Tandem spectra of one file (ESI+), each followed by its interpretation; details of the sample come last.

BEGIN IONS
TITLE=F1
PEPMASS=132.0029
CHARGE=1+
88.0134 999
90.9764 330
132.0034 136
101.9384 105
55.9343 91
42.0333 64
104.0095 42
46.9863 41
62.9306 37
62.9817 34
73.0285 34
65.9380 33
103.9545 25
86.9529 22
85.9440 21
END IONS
Likely inorganic or metal-containing ion. A better scan would help confirm this. Elutes at 586 s.

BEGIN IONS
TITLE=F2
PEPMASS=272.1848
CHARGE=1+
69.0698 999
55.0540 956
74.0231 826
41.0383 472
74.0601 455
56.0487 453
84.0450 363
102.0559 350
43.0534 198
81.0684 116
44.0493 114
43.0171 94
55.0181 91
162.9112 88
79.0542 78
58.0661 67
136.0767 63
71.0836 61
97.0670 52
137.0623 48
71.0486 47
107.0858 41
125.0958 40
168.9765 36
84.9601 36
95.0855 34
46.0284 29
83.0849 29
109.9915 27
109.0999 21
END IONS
Ion C14H26NO4+, likely [M+H]+ of C14H25NO4; structure open. Class: Carboxylic acids and derivatives. Elutes at 241 s.
Annotated peaks: 41.0383 C3H5+ | 43.0171 C2H3O+ | 43.0534 C3H7+ | 44.0493 C2H6N+ | 55.0181 C3H3O+ | 55.0540 C4H7+ | 56.0487 C3H6N+ | 58.0661 C3H8N+ | 69.0698 C5H9+ | 71.0486 C4H7O+ | 74.0231 C2H4NO2+ | 74.0601 C3H8NO+ | 79.0542 C6H7+ | 84.0450 C4H6NO+ | 102.0559 C4H8NO2+ | 107.0858 C8H11+
Structure candidates for C14H25NO4 [M+H]+, most likely first: 3-hydroxy-C10-homoserine lactone, CCCCCCCC(O)CC(=O)NC1CCOC1=O, p=0.19 | none of these, p=0.81

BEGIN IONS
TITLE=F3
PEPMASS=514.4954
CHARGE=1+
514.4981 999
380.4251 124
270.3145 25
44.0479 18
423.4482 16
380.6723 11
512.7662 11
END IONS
Best ion formula, uncertain: C35H64NO+. Elutes at 515 s.
Annotated peaks: 270.3145 C18H40N+ | 380.4251 C26H54N+ | 514.4981 C35H64NO+ (precursor)
Structure candidates for C35H63NO [M+H]+, most likely first: N-phenylnonacosanamide, CCCCCCCCCCCCCCCCCCCCCCCCCCCCC(=O)Nc1ccccc1, p=0.11 | CC(C)CCCC(C)C1CCC2C3CC=C4CC(OCCCCCCCCN)CCC4(C)C3CCC12C, p=0.04 | none of these, p=0.85

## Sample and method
Source: Phaeobacter piscinae
Mass spectrometer: 6540 Q-TOF LC/MS
Sample metadata: time: 72 h; strain: S26; genotype: wild type; genome: PRJNA266107
Dataset: Phaeobacter and mutant time series 17 and 72 hours
